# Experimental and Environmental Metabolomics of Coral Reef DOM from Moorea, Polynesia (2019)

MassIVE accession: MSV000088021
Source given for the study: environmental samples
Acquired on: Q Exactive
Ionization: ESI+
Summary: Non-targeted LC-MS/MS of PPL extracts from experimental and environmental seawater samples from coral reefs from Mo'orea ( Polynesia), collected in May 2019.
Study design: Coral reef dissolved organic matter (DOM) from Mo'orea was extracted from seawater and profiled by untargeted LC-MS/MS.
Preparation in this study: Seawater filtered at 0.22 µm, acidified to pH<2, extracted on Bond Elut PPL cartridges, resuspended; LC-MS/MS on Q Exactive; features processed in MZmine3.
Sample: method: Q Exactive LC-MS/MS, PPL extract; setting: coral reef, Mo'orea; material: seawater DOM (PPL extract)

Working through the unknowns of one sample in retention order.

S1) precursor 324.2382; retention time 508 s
[81.070] 6 [C6H9+]
[95.086] 56 [C7H11+]
[99.044] 8 [C5H7O2+]
[103.039] 15 [C4H7O3+]
[103.075] 34 [C5H11O2+]
[123.081] 22 [C8H11O+]
[137.096] 6 [C9H13O+ (loss of C6H21NO5)]
[141.091] 17 [C8H13O2+ (loss of C7H21NO4)]
[149.060] 7 [C9H9O2+ (loss of C6H25NO4)]
[155.107] 7 [C9H15O2+ (loss of C6H19NO4)]
[167.107] 25 [C10H15O2+ (loss of C5H19NO4)]
[185.117] 100
[199.133] 66
[201.148] 5
[224.128] 7
[229.143] 21 [C12H21O4+ (loss of C3H13NO2)]
[243.159] 15 [C13H23O4+ (loss of C2H11NO2)]
[261.169] 12 [C13H25O5+ (loss of C2H9NO)]
Call: C15H34NO6+; most likely C15H30O6 as [M+NH4]+. No structure assigned.

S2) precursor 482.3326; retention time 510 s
[81.070] 10 [C6H9+]
[85.065] 7 [C5H9O+]
[87.044] 22 [C4H7O2+]
[89.060] 100 [C4H9O2+]
[99.081] 25 [C6H11O+]
[121.101] 8 [C9H13+]
[133.086] 34 [C6H13O3+]
[139.112] 46 [C9H15O+]
[155.107] 9 [C9H15O2+]
[157.122] 39 [C9H17O2+]
[177.112] 49 [C8H17O4+]
[183.138] 13 [C11H19O2+]
[195.123] 22 [C8H19O5+]
[201.149] 10 [C11H21O3+]
[241.180] 34 [C14H25O3+]
[261.170] 11 [C13H25O5+]
[363.238] 11 [C18H35O7+ (loss of C5H13NO2)]
[450.294] 10
Call: C23H48NO9+; most likely C23H44O9 as [M+NH4]+. No structure assigned.

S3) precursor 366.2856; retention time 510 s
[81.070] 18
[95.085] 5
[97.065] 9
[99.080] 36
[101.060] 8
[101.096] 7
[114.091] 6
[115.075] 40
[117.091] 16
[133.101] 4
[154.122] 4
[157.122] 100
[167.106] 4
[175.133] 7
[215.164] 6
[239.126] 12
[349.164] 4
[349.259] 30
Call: Neutral losses: NH3 to 349.259. Ranked ion formulas (unconfirmed): C18H40NO6+ (89% of fragment height). Assuming C18H40NO6+: peaks explained: 349.259 C18H37O6+, 175.133 C9H19O3+, 157.122 C9H17O2+, 154.122 C9H16NO+, 133.101 C10H13+, 117.091 C6H13O2+, 115.075 C6H11O2+, 101.096 C6H13O+, 101.060 C5H9O2+, 99.080 C6H11O+, 97.065 C6H9O+, 95.085 C7H11+, 81.070 C6H9+. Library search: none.

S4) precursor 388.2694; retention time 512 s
[85.065] 27 [C5H9O+]
[93.070] 16 [C7H9+]
[95.049] 15 [C6H7O+]
[95.086] 18 [C7H11+]
[99.044] 14 [C5H7O2+]
[107.086] 18 [C8H11+]
[111.081] 21 [C7H11O+]
[121.101] 15 [C9H13+]
[123.080] 34 [C8H11O+]
[153.091] 89 [C9H13O2+]
[167.107] 15 [C10H15O2+]
[171.102] 46 [C9H15O3+]
[181.123] 22 [C11H17O2+]
[188.128] 100 [C9H18NO3+]
[195.138] 13 [C12H19O2+ (loss of C8H19NO4)]
[209.154] 39 [C13H21O2+ (loss of C7H17NO4)]
[277.044] 70
[388.266] 26 [C20H38NO6+ (precursor)]
Call: Tentative composition C20H38NO6+.

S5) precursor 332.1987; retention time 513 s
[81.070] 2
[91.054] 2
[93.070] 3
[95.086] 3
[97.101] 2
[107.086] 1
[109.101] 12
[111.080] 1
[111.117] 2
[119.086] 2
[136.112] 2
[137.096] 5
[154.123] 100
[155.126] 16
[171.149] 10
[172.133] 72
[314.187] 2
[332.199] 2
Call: Small ions: 172.133 C9H18NO2+, 171.149 C9H19N2O+, 154.123 C9H16NO+, 109.101 C8H13+. Ranked ion formulas (unconfirmed): C16H31NO4P+ (83% of fragment height). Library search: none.

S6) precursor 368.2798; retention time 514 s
[95.049] 81 [C6H7O+]
[95.086] 100 [C7H11+]
[99.044] 73 [C5H7O2+]
[101.060] 92 [C5H9O2+]
[107.086] 84 [C8H11+]
[109.065] 79 [C7H9O+]
[123.081] 81 [C8H11O+]
[137.096] 72 [C9H13O+]
[149.060] 74 [C9H9O2+]
[153.091] 99 [C9H13O2+]
[154.123] 83 [C9H16NO+]
[167.107] 79 [C10H15O2+]
[172.133] 74 [C9H18NO2+ (loss of C12H20O2)]
[196.170] 95 [C12H22NO+ (loss of C9H16O3)]
[197.173] 94
[287.201] 90 [C19H27O2+ (loss of C2H11NO2)]
[315.195] 80
[333.207] 100
Call: Tentative composition C21H38NO4+.

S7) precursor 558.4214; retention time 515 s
[97.065] 2
[99.080] 5 [C6H11O+]
[101.096] 3
[115.075] 13 [C6H11O2+]
[117.091] 100 [C6H13O2+]
[135.101] 2
[140.107] 1
[154.123] 2
[158.118] 2
[172.133] 2
[175.133] 43 [C9H19O3+]
[233.175] 16 [C12H25O4+]
[251.185] 3
[291.217] 4 [C15H31O5+]
[309.227] 2
[367.271] 2
[447.347] 2
[541.395] 5 [C27H57O10+ (loss of NH3)]
Call: [M+NH4]+ of C27H56O10; best candidate, uncertain: PPG (9), CC(O)COC(C)COC(C)COC(C)COC(C)COC(C)COC(C)COC(C)COC(C)CO.
Structure candidates for C27H56O10 [M+NH4]+, most likely first: PPG (9), CC(O)COC(C)COC(C)COC(C)COC(C)COC(C)COC(C)COC(C)COC(C)CO, p=0.67; other, p=0.33

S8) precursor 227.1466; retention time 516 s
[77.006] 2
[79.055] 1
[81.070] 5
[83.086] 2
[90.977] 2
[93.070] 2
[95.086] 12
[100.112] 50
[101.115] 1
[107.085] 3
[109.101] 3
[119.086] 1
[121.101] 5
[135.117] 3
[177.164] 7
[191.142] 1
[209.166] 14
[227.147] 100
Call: Composition C13H23OS+; not identified further. This scan alone may not settle the call.
